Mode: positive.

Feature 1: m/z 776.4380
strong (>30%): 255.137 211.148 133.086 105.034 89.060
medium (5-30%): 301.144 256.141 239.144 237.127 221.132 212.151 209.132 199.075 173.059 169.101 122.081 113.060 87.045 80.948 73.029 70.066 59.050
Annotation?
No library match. No formula scored well. Fragments with one fitting formula: 122.081 C4H12NO3+, 89.060 C4H9O2+, 87.045 C4H7O2+, 73.029 C3H5O2+, 70.066 C4H8N+, 59.050 C3H7O+. Eluted at 233 s.

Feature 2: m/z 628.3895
strong (>30%): 241.143 [C13H21O4+] 197.117 [C11H17O3+] 133.086 113.060 [C6H9O2+] 89.060 [C4H9O2+]
medium (5-30%): 243.122 [C12H19O5+] 242.146 241.106 [C12H17O5+] 239.127 [C13H19O4+] 199.096 [C10H15O4+] 198.121 195.101 [C11H15O3+] 179.107 [C11H15O2+] 177.091 [C11H13O2+] 173.060 153.091 [C9H13O2+] 151.112 [C10H15O+] 123.117 [C9H15+] 105.034 [C7H5O+] 87.045 [C4H7O2+] 73.029 [C3H5O2+] 59.050 [C3H7O+]
Annotation?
Best ion formula, uncertain: C29H58NO13+. Eluted at 236 s.

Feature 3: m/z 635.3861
strong (>30%): 133.086 113.060 [C6H9O2+] 89.060 [C4H9O2+]
medium (5-30%): 241.143 [C13H21O4+] 225.112 [C12H17O4+] 175.075 [C11H11O2+] 114.092 114.063 105.034 [C7H5O+] 90.064 87.045 [C4H7O2+] 73.029 [C3H5O2+]
weak (<5%): 239.128 [C13H19O4+] 219.102 [C13H15O3+] 179.107 [C11H15O2+] 151.112 [C10H15O+] 141.055 134.089 107.070 103.039 70.066 69.034 [C4H5O+]
What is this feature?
Best ion formula, uncertain: C28H59O15+. Another ion of the same compound would help confirm this. Eluted at 229 s.

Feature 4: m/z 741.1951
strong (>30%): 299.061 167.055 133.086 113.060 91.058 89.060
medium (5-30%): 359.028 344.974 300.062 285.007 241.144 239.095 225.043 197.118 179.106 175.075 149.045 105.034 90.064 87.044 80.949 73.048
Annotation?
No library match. No formula scored well. Fragments with one fitting formula: 89.060 C4H9O2+, 87.044 C4H7O2+. Eluted at 240 s.

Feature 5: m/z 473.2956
strong (>30%): 133.086 103.076 [C5H11O2+] 89.060 [C4H9O2+] 59.050 [C3H7O+]
medium (5-30%): 175.075 [C11H11O2+] 129.055 [C6H9O3+] 113.060 [C6H9O2+] 87.045 [C4H7O2+] 83.050 [C5H7O+] 73.029 [C3H5O2+]
weak (<5%): 177.113 173.060 155.070 147.102 134.089 131.070 [C6H11O3+] 105.034 104.079 103.039 90.064 73.066 60.053
Annotation?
[M+H]+ of C21H44O11; best candidate, uncertain: COCCOCCOCCOCCOCCOCCOCCOCCOCCOCCO. Likely class: Organooxygen compounds. Eluted at 234 s.
Ranked candidates for C21H44O11 [M+H]+: COCCOCCOCCOCCOCCOCCOCCOCCOCCOCCO 0.53; not listed 0.47

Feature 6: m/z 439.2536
strong (>30%): 113.060 [C6H9O2+]
medium (5-30%): 437.236 149.023 133.086 127.112 [C8H15O+] 114.063 109.101 [C8H13+] 89.060 [C4H9O2+] 69.071 [C5H9+] 69.034 [C4H5O+]
weak (<5%): 315.120 129.128 128.115 125.096 111.117 [C8H15+] 87.045 73.029 71.050 57.034
What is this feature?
[M+H]+ of C20H38O10; a weak lead is C=C(C)C(=O)OCCOCCOCCOCCOCCOCCOCCOCCO or something close to it. Eluted at 239 s.
Ranked candidates for C20H38O10 [M+H]+: C=C(C)C(=O)OCCOCCOCCOCCOCCOCCOCCOCCO 0.37; not listed 0.63

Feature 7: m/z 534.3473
strong (>30%): 133.086 103.076 [C5H11O2+] 103.039 [C4H7O3+] 89.060 [C4H9O2+] 59.050 [C3H7O+]
medium (5-30%): 299.061 167.055 [C5H11O6+] 147.065 [C6H11O4+] 131.071 [C6H11O3+] 87.045 [C4H7O2+]
weak (<5%): 344.976 177.113 149.045 147.101 134.089 113.060 [C6H9O2+] 104.079 101.060 91.058 90.063 73.066 73.029 [C3H5O2+]
Best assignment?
[M+NH4]+ of C23H48O12; best candidate, uncertain: COCCOCCOCCOCCOCCOCCOCCOCCOCCOCCOCCO. Likely class: Organooxygen compounds. Eluted at 234 s.
Ranked candidates for C23H48O12 [M+NH4]+: COCCOCCOCCOCCOCCOCCOCCOCCOCCOCCOCCO 0.70; not listed 0.30

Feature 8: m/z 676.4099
strong (>30%): 113.060 [C6H9O2+] 89.060 [C4H9O2+]
medium (5-30%): 440.286 [C20H42NO9+] 396.259 [C18H38NO8+] 239.128 [C13H19O4+] 175.076 [C11H11O2+] 133.086 114.092 114.063 105.034 [C7H5O+] 87.045 [C4H7O2+] 70.066 69.034 [C4H5O+]
weak (<5%): 484.312 [C22H46NO10+] 352.232 308.206 290.196 264.180 246.169 220.154 173.060 73.029
Which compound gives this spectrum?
Best ion formula, uncertain: C30H62NO15+. Eluted at 234 s.
Ranked candidates for C30H58O15 [M+NH4]+: C=C(C)C(=O)OCCOCCOCCOCCOCCOCCOCCOCCOCCOCCOCCOCCOCCO 0.58; not listed 0.42

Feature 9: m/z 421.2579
strong (>30%): 149.023 127.112 [C8H15O+] 109.102 [C8H13+] 71.086 [C5H11+] 69.071 [C5H9+]
medium (5-30%): 268.891 267.883 150.027 133.086 128.115 126.128 125.096 [C8H13O+] 113.060 [C6H9O2+] 111.117 [C8H15+] 89.060 87.045 [C4H7O2+] 85.102 [C6H13+] 83.086 [C6H11+] 73.029 [C3H5O2+] 71.050 [C4H7O+] 57.071 [C4H9+] 57.034 [C3H5O+]
What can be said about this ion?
C24H37O6+; most likely C24H36O6 as [M+H]+. No structure assigned. Eluted at 232 s.

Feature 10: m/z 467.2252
strong (>30%): 467.225 [precursor] 465.230 133.086 127.112 [C8H15O+] 125.096 [C8H13O+] 113.060 [C6H9O2+] 89.060 [C4H9O2+]
medium (5-30%): 149.023 141.091 [C8H13O2+] 139.075 [C8H11O2+] 109.101 [C8H13+] 107.086 [C8H11+] 105.034 [C7H5O+] 101.060 [C5H9O2+] 99.045 [C5H7O2+] 97.065 [C6H9O+] 91.058 87.045 [C4H7O2+] 73.029 [C3H5O2+] 69.071 [C5H9+] 59.050 [C3H7O+] 57.034 [C3H5O+]
What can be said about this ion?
C19H40KO10+; most likely C19H40O10 as [M+K]+. No structure assigned. Another ion of the same compound would help confirm this. Eluted at 237 s.

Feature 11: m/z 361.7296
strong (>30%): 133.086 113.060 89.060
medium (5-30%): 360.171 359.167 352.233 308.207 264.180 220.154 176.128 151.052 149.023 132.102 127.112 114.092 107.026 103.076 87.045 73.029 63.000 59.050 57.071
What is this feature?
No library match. No formula scored well. Fragments with one fitting formula: 89.060 C4H9O2+, 87.045 C4H7O2+, 73.029 C3H5O2+, 59.050 C3H7O+, 57.071 C4H9+. Eluted at 241 s.

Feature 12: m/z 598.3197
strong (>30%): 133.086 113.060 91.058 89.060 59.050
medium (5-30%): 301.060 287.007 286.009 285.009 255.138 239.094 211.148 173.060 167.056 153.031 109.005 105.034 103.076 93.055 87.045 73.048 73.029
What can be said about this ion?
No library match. No formula scored well. Fragments with one fitting formula: 93.055 C3H9O3+, 89.060 C4H9O2+, 87.045 C4H7O2+, 73.029 C3H5O2+, 59.050 C3H7O+. Eluted at 230 s.

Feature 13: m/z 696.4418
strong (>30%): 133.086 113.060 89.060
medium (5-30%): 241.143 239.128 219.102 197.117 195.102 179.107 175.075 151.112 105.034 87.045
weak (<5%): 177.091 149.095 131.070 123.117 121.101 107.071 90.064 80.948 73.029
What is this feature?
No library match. Tentative formulas, best first: C34H67NO11P+ 0.14. Fragments with one fitting formula: 89.060 C4H9O2+, 87.045 C4H7O2+. Eluted at 239 s.

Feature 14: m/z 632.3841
strong (>30%): 113.060 [C6H9O2+] 89.060 [C4H9O2+]
medium (5-30%): 133.086 114.063 87.045 [C4H7O2+] 69.034 [C4H5O+]
weak (<5%): 239.128 175.075 [C11H11O2+] 173.060 105.034 [C7H5O+] 73.029 [C3H5O2+]
Annotation?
C28H58NO14+; most likely C28H54O14 as [M+NH4]+. No structure assigned. Eluted at 241 s.
Ranked candidates for C28H54O14 [M+NH4]+: C=C(C)C(=O)OCCOCCOCCOCCOCCOCCOCCOCCOCCOCCOCCOCCO 0.59; not listed 0.41

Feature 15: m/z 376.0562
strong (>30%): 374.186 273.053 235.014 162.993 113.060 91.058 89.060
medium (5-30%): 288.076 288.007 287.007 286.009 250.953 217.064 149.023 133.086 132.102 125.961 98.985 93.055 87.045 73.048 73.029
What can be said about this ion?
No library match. No formula scored well. Fragments with one fitting formula: 93.055 C3H9O3+, 89.060 C4H9O2+, 87.045 C4H7O2+, 73.029 C3H5O2+. Eluted at 241 s.

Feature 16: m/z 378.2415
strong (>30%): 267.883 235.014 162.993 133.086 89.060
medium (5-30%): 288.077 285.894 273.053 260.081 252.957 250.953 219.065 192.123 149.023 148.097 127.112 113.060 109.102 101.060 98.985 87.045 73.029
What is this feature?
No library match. No formula scored well. Fragments with one fitting formula: 148.097 C6H14NO3+, 89.060 C4H9O2+, 87.045 C4H7O2+, 73.029 C3H5O2+. Eluted at 238 s.

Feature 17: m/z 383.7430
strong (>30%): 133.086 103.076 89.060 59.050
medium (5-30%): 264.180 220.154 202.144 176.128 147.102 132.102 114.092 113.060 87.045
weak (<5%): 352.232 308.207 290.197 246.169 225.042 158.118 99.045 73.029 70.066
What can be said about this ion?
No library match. No formula scored well. Fragments with one fitting formula: 89.060 C4H9O2+, 87.045 C4H7O2+, 59.050 C3H7O+. Eluted at 236 s.

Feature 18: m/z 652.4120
strong (>30%): 133.086 89.060 [C4H9O2+]
medium (5-30%): 241.143 [C13H21O4+] 239.128 [C13H19O4+] 197.117 [C11H17O3+] 179.107 [C11H15O2+] 175.075 [C11H11O2+] 113.060 [C6H9O2+] 87.045 [C4H7O2+]
weak (<5%): 219.101 195.101 177.112 151.112 134.089 131.070 107.071 105.034 91.058 90.064 73.029 [C3H5O2+]
What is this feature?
[M+NH4]+ of C28H58O15; best candidate, uncertain: HO-PEG14-OH, OCCOCCOCCOCCOCCOCCOCCOCCOCCOCCOCCOCCOCCOCCO. Eluted at 239 s.
Ranked candidates for C28H58O15 [M+NH4]+: HO-PEG14-OH, OCCOCCOCCOCCOCCOCCOCCOCCOCCOCCOCCOCCOCCOCCO 0.62; not listed 0.38

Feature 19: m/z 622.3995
strong (>30%): 133.086 103.076 [C5H11O2+] 89.060 [C4H9O2+] 59.050 [C3H7O+]
medium (5-30%): 147.102 [C7H15O3+] 122.081 113.060 [C6H9O2+] 103.039 [C4H7O3+] 87.045 [C4H7O2+] 73.029 [C3H5O2+]
weak (<5%): 367.211 239.095 225.042 177.112 [C8H17O4+] 153.055 129.055 107.071 [C4H11O3+] 105.034 [C7H5O+] 101.060 90.064 83.050 [C5H7O+] 73.066 [C4H9O+]
Best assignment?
[M+NH4]+ of C27H56O14; best candidate, uncertain: COCCOCCOCCOCCOCCOCCOCCOCCOCCOCCOCCOCCOCCO. Eluted at 238 s.
Ranked candidates for C27H56O14 [M+NH4]+: COCCOCCOCCOCCOCCOCCOCCOCCOCCOCCOCCOCCOCCO 0.62; not listed 0.38

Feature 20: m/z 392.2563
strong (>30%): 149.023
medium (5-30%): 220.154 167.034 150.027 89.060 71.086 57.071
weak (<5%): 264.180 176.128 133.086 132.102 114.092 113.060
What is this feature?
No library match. Tentative formulas, best first: C19H39NO5P+ 0.35; C18H38N3O4S+ 0.14. Fragments with one fitting formula: 89.060 C4H9O2+, 71.086 C5H11+, 57.071 C4H9+. Eluted at 235 s.

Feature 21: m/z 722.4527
strong (>30%): 114.092 [C6H12NO+] 113.060 [C6H9O2+] 89.060 [C4H9O2+]
medium (5-30%): 572.363 [C26H54NO12+] 528.340 [C24H50NO11+] 484.312 [C22H46NO10+] 440.285 [C20H42NO9+] 396.259 378.250 [C18H36NO7+] 352.233 [C16H34NO7+] 334.223 [C16H32NO6+] 308.208 [C14H30NO6+] 290.196 [C14H28NO5+] 246.170 [C12H24NO4+] 225.112 [C12H17O4+] 202.144 [C10H20NO3+] 133.086 105.034 [C7H5O+] 87.045 [C4H7O2+] 73.029 [C3H5O2+] 70.066 [C4H8N+] 69.034 [C4H5O+]
Best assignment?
Best ion formula, uncertain: C32H68NO16+. Eluted at 235 s.
Ranked candidates for C32H67NO16 [M+H]+: OCCOCCOCCOCCOCCOCCOCCOCCNCCOCCOCCOCCOCCOCCOCCOCCO 0.11; OCCOCCOCCOCCOCCOCCN(CCOCCOCCOCCOCCO)CCOCCOCCOCCOCCO (in silico) 0.03; not listed 0.86

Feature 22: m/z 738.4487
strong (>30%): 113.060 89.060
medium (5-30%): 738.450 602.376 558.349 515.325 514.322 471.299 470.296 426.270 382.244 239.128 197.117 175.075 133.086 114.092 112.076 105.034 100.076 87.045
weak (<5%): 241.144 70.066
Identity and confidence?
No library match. No formula scored well. Fragments with one fitting formula: 89.060 C4H9O2+, 87.045 C4H7O2+. Eluted at 236 s.

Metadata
Source: Theonella swinhoei
MS platform: Q Exactive
Run details: strain: yellow chemotype
Dataset: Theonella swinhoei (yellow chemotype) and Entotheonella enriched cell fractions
